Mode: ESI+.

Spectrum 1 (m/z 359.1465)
++++, 60-100%: 105.0337 [C7H5O+] 121.0286 [C7H5O2+] 163.0757 [C10H11O2+ loss of C8H13NaO4] 179.0705 [C10H11O3+ loss of C8H13NaO3]
+++, 25-60%: 149.0600 [C9H9O2+] 359.1471 [C18H24NaO6+ (precursor)]
++, 5-25%: 81.0702 [C6H9+] 91.0544 [C7H7+] 95.0857 [C7H11+] 109.1013 [C8H13+] 147.0443 [C9H7O2+] 148.0476 150.0636 164.0791 177.0550 [C10H9O3+ loss of C8H15NaO3] 177.0909 [C11H13O2+ loss of C7H11NaO4] 180.0741 227.1281 [C12H19O4+ loss of C6H5NaO2]
Result: C18H24NaO6+; most likely C18H24O6 as [M+Na]+. No structure assigned. This scan alone may not settle the call. Retention time: 216 s.

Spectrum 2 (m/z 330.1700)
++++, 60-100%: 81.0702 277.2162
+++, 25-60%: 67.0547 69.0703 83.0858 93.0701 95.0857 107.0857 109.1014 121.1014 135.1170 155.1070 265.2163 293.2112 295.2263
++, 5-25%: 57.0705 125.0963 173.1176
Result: Low-mass fragments fit 135.1170 C10H15+, 121.1014 C9H13+, 109.1014 C8H13+, 107.0857 C8H11+, 95.0857 C7H11+, 93.0701 C7H9+, 83.0858 C6H11+, 81.0702 C6H9+, 69.0703 C5H9+, 67.0547 C5H7+, 57.0705 C4H9+. Retention time: 217 s.

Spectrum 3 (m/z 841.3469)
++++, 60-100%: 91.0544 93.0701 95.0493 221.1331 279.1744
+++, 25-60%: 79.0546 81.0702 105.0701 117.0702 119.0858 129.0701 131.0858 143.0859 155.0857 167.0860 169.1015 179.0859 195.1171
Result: Low-mass fragments fit 169.1015 C13H13+, 155.0857 C12H11+, 143.0859 C11H11+, 131.0858 C10H11+, 129.0701 C10H9+, 119.0858 C9H11+, 117.0702 C9H9+, 105.0701 C8H9+, 93.0701 C7H9+, 91.0544 C7H7+, 81.0702 C6H9+, 79.0546 C6H7+. Retention time: 214 s.

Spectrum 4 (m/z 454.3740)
++++, 60-100%: 89.0599 [C4H9O2+] 133.0862 [C6H13O3+]
+++, 25-60%: 69.0703 [C5H9+] 83.0858 [C6H11+] 97.1014 [C7H13+] 111.1171 [C8H15+] 239.1493 [C10H23O6+] 419.3373 [C23H47O6+ loss of H2O + NH3]
++, 5-25%: 55.0549 [C4H7+] 57.0705 [C4H9+] 81.0702 [C6H9+] 95.0857 [C7H11+] 105.0337 [C7H5O+] 109.1014 [C8H13+] 149.0601 [C9H9O2+] 163.0758 [C10H11O2+] 245.1172 289.1434
Result: C23H52NO7+; most likely C23H48O7 as [M+NH4]+. No structure assigned. Retention time: 211 s.

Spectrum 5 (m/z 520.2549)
++++, 60-100%: 149.0601 [C9H9O2+]
+++, 25-60%: 59.0497 [C3H7O+] 117.0912 [C6H13O2+] 149.0238 [C8H5O3+] 163.0757 [C10H11O2+] 193.0863 [C11H13O3+]
++, 5-25%: 89.0599 [C4H9O2+] 105.0337 [C7H5O+] 150.0634 164.0792
+, 0-5%: 57.0341 95.0857 107.0855 109.1016 125.0961 194.0902 341.1032 492.4030
Result: Best ion formula, uncertain: C27H38NO9+. Retention time: 217 s.

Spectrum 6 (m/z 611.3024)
++++, 60-100%: 611.3015 [C29H48NaO12+ (precursor)]
+++, 25-60%: 125.0964 [C8H13O+] 211.0942 [C9H16NaO4+] 423.1978 [C20H32NaO8+ loss of C9H16O4]
++, 5-25%: 81.0703 [C6H9+] 83.0858 [C6H11+] 89.0600 [C4H9O2+] 95.0858 [C7H11+] 97.1015 [C7H13+] 107.0856 [C8H11+] 109.1014 [C8H13+] 111.0806 [C7H11O+] 133.0861 [C6H13O3+] 189.1122 [C9H17O4+] 197.0789 [C8H14NaO4+] 213.1122 [C11H17O4+] 227.1284 [C12H19O4+] 437.2129 [C21H34NaO8+ loss of C8H14O4]
Result: Best ion formula, uncertain: C29H48NaO12+. Retention time: 213 s.

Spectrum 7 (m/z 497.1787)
++++, 60-100%: 497.1788 [C25H30NaO9+ (precursor)]
+++, 25-60%: 233.0788 [C11H14NaO4+]
++, 5-25%: 129.0524 [C4H10NaO3+] 161.0366 277.0682 [C12H14NaO6+] 381.0954 [C19H18NaO7+ loss of C6H12O2]
+, 0-5%: 69.0703 [C5H9+] 79.0546 [C6H7+] 89.0599 [C4H9O2+] 105.0336 [C7H5O+] 133.0862 [C6H13O3+] 217.0996 234.0824 278.0710 283.1747 375.1409 [C18H24NaO7+ loss of C7H6O2] 382.0984 393.2046
Result: C25H30NaO9+; most likely C25H30O9 as [M+Na]+. No structure assigned. This scan alone may not settle the call. Retention time: 217 s.

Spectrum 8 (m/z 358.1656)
++++, 60-100%: 149.0601 [C9H9O2+]
+++, 25-60%: 95.0858 [C7H11+] 105.0337 [C7H5O+] 123.0806 [C8H11O+] 125.0964 [C8H13O+] 147.0442 [C9H7O2+]
++, 5-25%: 69.0703 [C5H9+] 71.0859 [C5H11+] 81.0702 [C6H9+] 93.0700 [C7H9+] 105.0701 [C8H9+] 107.0859 [C8H11+] 109.1015 [C8H13+] 121.1012 [C9H13+] 137.0964 [C9H13O+] 277.2151 295.2264 305.2101
Result: Best ion formula, uncertain: C20H24NO5+. Retention time: 213 s.

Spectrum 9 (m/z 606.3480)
++++, 60-100%: 227.1282 [C12H19O4+]
+++, 25-60%: 83.0858 [C6H11+] 97.1014 [C7H13+] 125.0963 [C8H13O+] 189.1124 [C9H17O4+] 213.1124 [C11H17O4+] 383.2069 [C20H31O7+] 401.2177 [C20H33O8+]
++, 5-25%: 107.0857 [C8H11+] 111.0806 [C7H11O+] 153.0913 [C9H13O2+] 157.0862 [C8H13O3+] 171.1019 [C9H15O3+] 175.0968 [C8H15O4+] 228.1315 245.1384 [C12H21O5+] 397.2229 [C21H33O7+] 415.2331 [C21H35O8+ loss of C8H17NO4]
Result: Best ion formula, uncertain: C29H52NO12+. Retention time: 212 s.

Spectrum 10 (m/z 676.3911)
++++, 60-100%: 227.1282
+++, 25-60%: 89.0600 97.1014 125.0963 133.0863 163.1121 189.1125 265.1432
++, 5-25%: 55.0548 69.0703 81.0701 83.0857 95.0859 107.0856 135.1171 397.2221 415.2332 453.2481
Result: Low-mass fragments fit 135.1171 C10H15+, 107.0856 C8H11+, 97.1014 C7H13+, 95.0859 C7H11+, 89.0600 C4H9O2+, 83.0857 C6H11+, 81.0701 C6H9+, 69.0703 C5H9+, 55.0548 C4H7+. Candidate ion formulas, none certain: C33H58NO13+, score 0.17. Retention time: 213 s.

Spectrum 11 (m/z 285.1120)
++++, 60-100%: 149.0600 [C9H9O2+ loss of C8H8O2]
+++, 25-60%: 91.0544 [C7H7+ loss of C10H10O4] 105.0337 [C7H5O+ loss of C10H12O3] 163.0757 [C10H11O2+ loss of C7H6O2]
++, 5-25%: 150.0634 164.0791
+, 0-5%: 268.2637
Result: Tentatively 2-(2-phenylacetyl)oxyethyl benzoate, O=C(Cc1ccccc1)OCCOC(=O)c1ccccc1 (C17H16O4, [M+H]+). Retention time: 216 s.
Ranked candidates for C17H16O4 [M+H]+: 2-(2-phenylacetyl)oxyethyl benzoate, O=C(Cc1ccccc1)OCCOC(=O)c1ccccc1 (0.51); other (0.49)

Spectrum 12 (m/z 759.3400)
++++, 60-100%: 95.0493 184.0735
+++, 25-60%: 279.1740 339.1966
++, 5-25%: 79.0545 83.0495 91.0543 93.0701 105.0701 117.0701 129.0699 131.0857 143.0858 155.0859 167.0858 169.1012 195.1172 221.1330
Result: Low-mass fragments fit 169.1012 C13H13+, 155.0859 C12H11+, 143.0858 C11H11+, 131.0857 C10H11+, 129.0699 C10H9+, 117.0701 C9H9+, 105.0701 C8H9+, 93.0701 C7H9+, 91.0543 C7H7+, 79.0545 C6H7+. Candidate ion formulas, none certain: C43H51O12+, score 0.14. Retention time: 216 s.

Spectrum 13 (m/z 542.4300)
++++, 60-100%: 89.0599 [C4H9O2+] 133.0861 [C6H13O3+]
+++, 25-60%: 69.0703 [C5H9+] 97.1014 [C7H13+] 111.1170 [C8H15+]
++, 5-25%: 55.0549 [C4H7+] 57.0705 [C4H9+] 59.0497 [C3H7O+] 81.0702 [C6H9+] 83.0858 [C6H11+] 95.0858 [C7H11+] 109.1014 [C8H13+] 125.0963 [C8H13O+] 127.1117 [C8H15O+] 143.1071 [C8H15O2+] 177.1124 [C8H17O4+] 327.2011 [C14H31O8+] 507.3904 [C27H55O8+ loss of H2O + NH3]
Result: C27H60NO9+; most likely C27H56O9 as [M+NH4]+. No structure assigned. Class: Organooxygen compounds. Retention time: 212 s.
Ranked candidates for C27H56O9 [M+NH4]+: CCCCCCCCCCCC(O)COCCOCCOCCOCCOCCOCCOCCO (in silico) (0.09); CCCCCCCCCCCCOCOCCOCCOCCOCCOCCOCCOCCO (0.05); other (0.86)

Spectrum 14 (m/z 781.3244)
++++, 60-100%: 91.0544 [C7H7+] 93.0701 [C7H9+] 95.0493 [C6H7O+] 105.0698 [C8H9+] 117.0701 [C9H9+] 129.0700 [C10H9+] 279.1738
+++, 25-60%: 67.0547 [C5H7+] 79.0546 [C6H7+] 81.0702 [C6H9+] 119.0858 [C9H11+] 131.0856 [C10H11+] 143.0859 [C11H11+] 145.1018 [C11H13+] 155.0857 [C12H11+] 157.1018 [C12H13+] 167.0854 [C13H11+] 195.1178 [C15H15+]
Result: C36H54NaO17+; most likely C36H54O17 as [M+Na]+. No structure assigned. This ion alone may not settle the call. Retention time: 215 s.

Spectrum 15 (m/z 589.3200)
++++, 60-100%: 125.0963 [C8H13O+] 227.1282 [C12H19O4+]
+++, 25-60%: 83.0858 [C6H11+] 97.1014 [C7H13+] 189.1124 [C9H17O4+] 213.1125 [C11H17O4+] 245.1386 [C12H21O5+]
++, 5-25%: 55.0548 [C4H7+] 95.0856 [C7H11+] 107.0856 [C8H11+] 109.1015 [C8H13+] 111.0807 [C7H11O+] 123.0806 [C8H11O+] 153.0915 [C9H13O2+] 171.1020 [C9H15O3+] 175.0967 [C8H15O4+] 293.2108 [C18H29O3+] 401.2171 [C20H33O8+ loss of C9H16O4]
Result: Best ion formula, uncertain: C29H49O12+. This ion alone may not settle the call. Retention time: 213 s.

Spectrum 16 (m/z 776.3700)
++++, 60-100%: 279.1743 [C20H23O+] 339.1962 [C22H27O3+]
+++, 25-60%: 91.0544 [C7H7+] 93.0701 [C7H9+] 95.0493 [C6H7O+] 195.1171 [C15H15+]
++, 5-25%: 105.0701 [C8H9+] 117.0700 [C9H9+] 129.0701 [C10H9+] 131.0858 [C10H11+] 143.0858 [C11H11+] 157.1015 [C12H13+] 167.0858 [C13H11+] 169.1014 [C13H13+] 221.1332 [C17H17+] 280.1776 340.1997 399.2175 [C24H31O5+]
Result: C36H58NO17+; most likely C36H54O17 as [M+NH4]+. No structure assigned. Retention time: 215 s.

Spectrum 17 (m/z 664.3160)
++++, 60-100%: 227.1437 [C16H19O+] 287.1643 [C18H23O3+]
+++, 25-60%: 95.0493 [C6H7O+] 143.0858 [C11H11+] 157.1013 [C12H13+] 169.1015 [C13H13+] 185.1329 [C14H17+] 209.1330 [C16H17+] 347.1863 [C20H27O5+] 407.2073 [C22H31O7+]
++, 5-25%: 83.0494 [C5H7O+] 105.0701 [C8H9+] 125.0962 [C8H13O+] 131.0858 [C10H11+] 133.1013 [C10H13+] 145.1015 [C11H13+] 147.0807 [C10H11O+] 245.1568
Result: C30H50NO15+; most likely C30H46O15 as [M+NH4]+. No structure assigned. This scan alone may not settle the call. Retention time: 210 s.

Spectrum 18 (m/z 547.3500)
++++, 60-100%: 97.1014 [C7H13+] 125.0963 [C8H13O+] 189.1125 [C9H17O4+]
+++, 25-60%: 107.0858 [C8H11+] 387.2383 [C20H35O7+ loss of C8H16O3]
++, 5-25%: 55.0549 [C4H7+] 67.0547 [C5H7+] 79.0546 [C6H7+] 81.0702 [C6H9+] 83.0859 [C6H11+] 143.1069 [C8H15O2+] 153.0913 [C9H13O2+] 171.1018 [C9H15O3+] 217.1436 [C11H21O4+] 227.1281 [C12H19O4+] 245.1385 [C12H21O5+] 359.2437 [C19H35O6+ loss of C9H16O4] 369.2289 [C20H33O6+ loss of C8H18O4]
Result: Best ion formula, uncertain: C28H51O10+. This ion alone may not settle the call. Retention time: 211 s.

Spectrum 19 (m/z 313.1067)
++++, 60-100%: 149.0600 [C9H9O2+ loss of C9H8O3]
+++, 25-60%: 105.0337 [C7H5O+]
++, 5-25%: 119.0493 [C8H7O+ loss of C10H10O4] 147.0443 [C9H7O2+ loss of C9H10O3] 150.0634
+, 0-5%: 67.0547 71.0860 81.0702 [C6H9+] 83.0858 93.0701 95.0857 [C7H11+] 107.0856 109.1014 121.1013 125.0963 141.0911 167.0706 277.2161
Result: C18H17O5+; most likely C18H16O5 as [M+H]+. No structure assigned. Retention time: 213 s.

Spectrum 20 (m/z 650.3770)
++++, 60-100%: 227.1283 [C12H19O4+]
+++, 25-60%: 97.1015 [C7H13+] 109.1013 [C8H13+] 125.0964 [C8H13O+] 189.1125 [C9H17O4+] 445.2443 [C22H37O9+]
++, 5-25%: 55.0549 [C4H7+] 67.0547 [C5H7+] 79.0546 [C6H7+] 81.0703 [C6H9+] 107.0858 [C8H11+] 123.0423 171.1016 [C9H15O3+] 173.1176 [C9H17O3+] 228.1316 245.1386 [C12H21O5+] 399.2369 [C21H35O7+] 427.2339 [C22H35O8+]
Result: Best ion formula, uncertain: C31H56NO13+. Retention time: 211 s.

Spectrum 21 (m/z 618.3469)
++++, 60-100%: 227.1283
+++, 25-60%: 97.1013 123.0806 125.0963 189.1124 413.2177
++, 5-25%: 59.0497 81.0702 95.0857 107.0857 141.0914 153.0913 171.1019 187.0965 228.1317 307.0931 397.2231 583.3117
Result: Neutral losses: H2O + NH3 to 583.3117. Low-mass fragments fit 107.0857 C8H11+, 97.1013 C7H13+, 95.0857 C7H11+, 81.0702 C6H9+, 59.0497 C3H7O+. Retention time: 215 s.

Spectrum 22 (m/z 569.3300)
++++, 60-100%: 569.3292 [C28H50NaO10+ (precursor)]
+++, 25-60%: 125.0963 [C8H13O+] 381.2250 [C19H34NaO6+ loss of C9H16O4]
++, 5-25%: 55.0548 [C4H7+] 69.0704 [C5H9+] 81.0702 [C6H9+] 83.0859 [C6H11+] 89.0599 [C4H9O2+] 95.0857 [C7H11+] 97.1015 [C7H13+] 107.0858 [C8H11+] 123.0807 [C8H11O+] 133.0862 [C6H13O3+] 143.1065 [C8H15O2+] 183.1003 [C8H16NaO3+] 211.0948 [C9H16NaO4+] 227.1281 [C12H19O4+] 409.2197 [C20H34NaO7+ loss of C8H16O3]
Result: C28H50NaO10+; most likely C28H50O10 as [M+Na]+. No structure assigned. This ion alone may not settle the call. Retention time: 212 s.

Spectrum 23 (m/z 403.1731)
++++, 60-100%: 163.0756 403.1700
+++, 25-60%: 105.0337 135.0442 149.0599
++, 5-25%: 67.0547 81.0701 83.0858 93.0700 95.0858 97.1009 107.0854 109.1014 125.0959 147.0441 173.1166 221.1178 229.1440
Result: Low-mass fragments fit 109.1014 C8H13+, 107.0854 C8H11+, 97.1009 C7H13+, 95.0858 C7H11+, 93.0700 C7H9+, 83.0858 C6H11+, 81.0701 C6H9+, 67.0547 C5H7+. Candidate ion formulas, none certain: C22H27O7+, score 0.21. Retention time: 214 s.

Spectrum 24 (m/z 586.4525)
++++, 60-100%: 89.0599 [C4H9O2+] 133.0862 [C6H13O3+]
+++, 25-60%: 69.0704 [C5H9+]
++, 5-25%: 55.0548 [C4H7+] 57.0705 [C4H9+] 59.0497 [C3H7O+] 71.0859 [C5H11+] 81.0702 [C6H9+] 83.0859 [C6H11+] 87.0444 [C4H7O2+] 95.0857 [C7H11+] 97.1014 [C7H13+] 109.1014 [C8H13+] 111.1170 [C8H15+] 125.0964 [C8H13O+] 125.1327 [C9H17+] 177.1125 [C8H17O4+] 371.2272 [C16H35O9+]
Result: Tentatively CCCCCCCCCCCOCCOCCOCCOCCOCCOCCOCCOCCOCCO or a related isomer (C29H60O10, [M+NH4]+). Retention time: 212 s.
Ranked candidates for C29H60O10 [M+NH4]+: CCCCCCCCCCCC(O)COCCOCCOCCOCCOCCOCCOCCOCCO (in silico) (0.11); CCCCCCCCCCCOCCOCCOCCOCCOCCOCCOCCOCCOCCO (0.05); other (0.84)

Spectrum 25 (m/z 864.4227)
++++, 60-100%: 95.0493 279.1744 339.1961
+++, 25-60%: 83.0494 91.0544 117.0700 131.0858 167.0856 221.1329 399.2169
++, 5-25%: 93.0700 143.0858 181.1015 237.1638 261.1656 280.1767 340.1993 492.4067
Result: Low-mass fragments fit 143.0858 C11H11+, 131.0858 C10H11+, 117.0700 C9H9+, 93.0700 C7H9+, 91.0544 C7H7+. Retention time: 214 s.

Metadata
Organism or sample type: Homo sapiens
Mass spectrometer: Q Exactive
Sample metadata: time: day 2; method: C18 reverse phase, positive ESI, Q Exactive; extract: ethanol-water (9:1); material: feces
